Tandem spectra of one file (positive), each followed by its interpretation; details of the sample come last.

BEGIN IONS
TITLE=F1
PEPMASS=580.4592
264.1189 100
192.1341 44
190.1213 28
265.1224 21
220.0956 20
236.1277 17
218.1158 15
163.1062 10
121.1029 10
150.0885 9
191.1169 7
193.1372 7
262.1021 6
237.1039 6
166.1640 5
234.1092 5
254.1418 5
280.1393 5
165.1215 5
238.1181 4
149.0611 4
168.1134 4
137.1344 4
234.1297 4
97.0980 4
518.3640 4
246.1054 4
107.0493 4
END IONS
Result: Ion formula probably C34H62NO6+. Another ion of the same compound would help confirm this. RT 533 s.

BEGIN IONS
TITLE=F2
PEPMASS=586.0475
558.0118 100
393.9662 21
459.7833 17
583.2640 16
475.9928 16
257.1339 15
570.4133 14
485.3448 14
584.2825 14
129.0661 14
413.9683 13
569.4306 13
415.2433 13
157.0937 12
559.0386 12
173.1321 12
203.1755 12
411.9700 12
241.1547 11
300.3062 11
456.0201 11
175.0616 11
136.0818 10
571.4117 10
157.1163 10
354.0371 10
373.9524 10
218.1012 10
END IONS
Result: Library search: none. No confident formula. Mass differences fit HCN to 559.0386. Small ions: 173.1321 C13H17+. RT 540 s.

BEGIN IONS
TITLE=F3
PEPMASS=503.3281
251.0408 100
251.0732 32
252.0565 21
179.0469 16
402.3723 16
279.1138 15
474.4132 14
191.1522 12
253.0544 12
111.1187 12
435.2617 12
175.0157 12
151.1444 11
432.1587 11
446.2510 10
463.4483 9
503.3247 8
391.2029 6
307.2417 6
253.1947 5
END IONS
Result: Ion formula probably C30H48O4P+. Some main peaks are unassigned, so the spectrum may be mixed. RT 537 s.

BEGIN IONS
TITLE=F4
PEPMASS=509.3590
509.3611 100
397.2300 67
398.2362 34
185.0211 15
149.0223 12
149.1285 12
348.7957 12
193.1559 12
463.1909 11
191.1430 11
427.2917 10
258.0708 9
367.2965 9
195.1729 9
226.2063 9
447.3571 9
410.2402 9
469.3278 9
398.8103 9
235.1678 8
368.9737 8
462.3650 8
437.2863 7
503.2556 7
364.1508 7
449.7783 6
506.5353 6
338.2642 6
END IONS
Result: Ion formula probably C31H50NaO4+. Another ion of the same compound would help confirm this. RT 543 s.

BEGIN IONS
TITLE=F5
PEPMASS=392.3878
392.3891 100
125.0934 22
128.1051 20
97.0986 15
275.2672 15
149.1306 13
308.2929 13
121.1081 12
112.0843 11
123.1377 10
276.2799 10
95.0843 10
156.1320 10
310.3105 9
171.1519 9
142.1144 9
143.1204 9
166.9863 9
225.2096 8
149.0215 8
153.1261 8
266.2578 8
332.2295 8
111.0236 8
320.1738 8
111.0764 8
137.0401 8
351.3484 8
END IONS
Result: Ion formula probably C26H50NO+. A better scan would help confirm this. RT 531 s.

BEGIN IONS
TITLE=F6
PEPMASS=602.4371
602.4379 100 C34H61NNaO6+ precursor
490.3151 39 C26H45NNaO6+
600.4219 30
376.1705 8 C18H27NNaO6+
488.3026 8
491.3212 5
315.1972 5
378.1854 4 C18H29NNaO6+
173.1325 4 C13H17+
466.3909 4 C28H52NO4+
267.0834 4 C11H16NaO6+
379.1877 4
157.0621 4 C9H10NaO+
207.0712 4
203.0707 3 C12H11O3+
167.9538 3
323.1979 3
399.0493 3
186.1328 3
489.2918 3
600.6261 3
265.1479 3
415.4274 3
492.3965 3
234.1069 3
223.0078 3
305.1727 3
435.3447 3
END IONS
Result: Ion formula probably C34H61NNaO6+. A better scan would help confirm this. (p = 0.79). RT 530 s.

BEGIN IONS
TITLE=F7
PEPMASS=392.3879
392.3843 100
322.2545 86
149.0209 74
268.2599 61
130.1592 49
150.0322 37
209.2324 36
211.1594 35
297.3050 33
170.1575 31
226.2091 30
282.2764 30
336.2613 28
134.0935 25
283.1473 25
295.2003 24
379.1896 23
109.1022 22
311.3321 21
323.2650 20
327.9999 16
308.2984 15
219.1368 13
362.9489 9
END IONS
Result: Ion formula probably C26H50NO+. Some main peaks are unassigned, so the spectrum may be mixed. RT 542 s.

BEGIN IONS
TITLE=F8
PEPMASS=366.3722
284.2920 100 C18H38NO+
366.3705 19 C24H48NO+ precursor
285.2932 13
END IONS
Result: A weak lead: FA 24:1 amide, C24H47NO, [M+H]+. A better scan would help confirm this. (p = 0.70). RT 541 s.

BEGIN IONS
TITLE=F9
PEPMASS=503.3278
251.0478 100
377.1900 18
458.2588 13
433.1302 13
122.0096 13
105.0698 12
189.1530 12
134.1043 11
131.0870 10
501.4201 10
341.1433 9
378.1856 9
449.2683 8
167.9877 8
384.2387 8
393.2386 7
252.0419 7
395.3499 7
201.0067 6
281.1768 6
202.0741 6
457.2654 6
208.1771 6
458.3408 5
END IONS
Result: Ion formula probably C30H48O4P+. RT 534 s.

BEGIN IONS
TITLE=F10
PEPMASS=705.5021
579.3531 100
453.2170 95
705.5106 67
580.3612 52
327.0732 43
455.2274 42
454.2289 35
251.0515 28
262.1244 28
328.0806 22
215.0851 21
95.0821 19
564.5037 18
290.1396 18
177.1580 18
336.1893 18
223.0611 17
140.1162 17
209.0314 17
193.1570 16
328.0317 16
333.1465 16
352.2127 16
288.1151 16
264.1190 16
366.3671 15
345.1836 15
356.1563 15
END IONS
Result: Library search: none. No confident formula. RT 534 s.

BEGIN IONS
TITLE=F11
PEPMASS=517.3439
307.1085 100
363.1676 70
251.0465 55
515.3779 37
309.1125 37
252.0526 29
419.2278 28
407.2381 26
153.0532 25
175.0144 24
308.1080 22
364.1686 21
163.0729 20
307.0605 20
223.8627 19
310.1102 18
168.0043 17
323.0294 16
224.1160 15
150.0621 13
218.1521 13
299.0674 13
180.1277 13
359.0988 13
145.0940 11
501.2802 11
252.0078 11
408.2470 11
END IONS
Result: The ion is C31H50O4P+. A better scan would help confirm this. Some main peaks are unassigned, so the spectrum may be mixed. RT 536 s.

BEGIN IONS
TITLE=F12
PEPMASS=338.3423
256.2646 100 C16H34NO+
257.2687 23
256.2326 15
224.1162 11
268.1551 10
111.1114 10
271.8842 10
105.0675 8
258.2698 7
336.1920 7
100.0726 7
336.2519 7
221.1292 6
135.1132 6
238.0650 5
178.1711 4
END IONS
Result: Ion C22H44NO+, likely [M+H]+ of C22H43NO; structure open. (p = 0.72). RT 531 s.

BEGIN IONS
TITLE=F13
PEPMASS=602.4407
602.4395 100 C34H61NNaO6+ precursor
490.3096 30 C26H45NNaO6+
600.4293 16
491.3147 11
488.2969 10 C26H43NNaO6+
378.1873 10 C18H29NNaO6+
489.2999 9
360.1734 6
376.1675 5
492.3101 4
314.1720 4
415.2199 3
184.0581 3 C6H11NNaO4+
214.9774 2
333.1943 2
414.0044 2
572.5497 2
277.1501 2
361.2293 2
313.1385 2
435.2451 2
427.3301 2
444.3150 2
389.2148 2
253.1862 2
430.2265 2
117.0911 2 C6H13O2+
251.1805 2 C19H23+
END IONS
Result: Ion formula probably C34H61NNaO6+. A better scan would help confirm this. (p = 0.79). RT 531 s.

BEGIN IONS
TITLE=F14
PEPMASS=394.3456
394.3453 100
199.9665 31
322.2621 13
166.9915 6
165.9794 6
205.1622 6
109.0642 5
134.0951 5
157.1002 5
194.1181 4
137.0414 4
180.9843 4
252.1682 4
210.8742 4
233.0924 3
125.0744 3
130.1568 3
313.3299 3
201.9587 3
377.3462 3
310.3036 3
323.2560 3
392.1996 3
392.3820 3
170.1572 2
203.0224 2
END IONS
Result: The ion is C28H44N+. A better scan would help confirm this. RT 544 s.

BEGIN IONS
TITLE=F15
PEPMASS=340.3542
256.2608 100 C16H34NO+
257.2686 34
338.3459 12
116.1045 11
131.1264 10
269.1331 9
296.2732 8
323.2004 7
258.2667 7
265.2476 6
239.9019 6
254.2545 6
281.1295 5
163.1438 5
284.3036 5
256.0981 4
111.0684 4
190.1429 3
END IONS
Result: Ion C22H46NO+, likely [M+H]+ of C22H45NO; structure open. A better scan would help confirm this. (p = 0.77). RT 538 s.
Ranked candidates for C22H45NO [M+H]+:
N-hexylhexadecanamide, CCCCCCCCCCCCCCCC(=O)NCCCCCC 34%
none of these 66%

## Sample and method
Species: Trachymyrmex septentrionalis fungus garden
MS platform: maXis
Sample: method: C18 UHPLC, maXis Q-TOF ESI; material: fungus garden; extract: DCM:MeOH 2:1
Title: 20180213 NSF FGA metadata MassIVE
Repository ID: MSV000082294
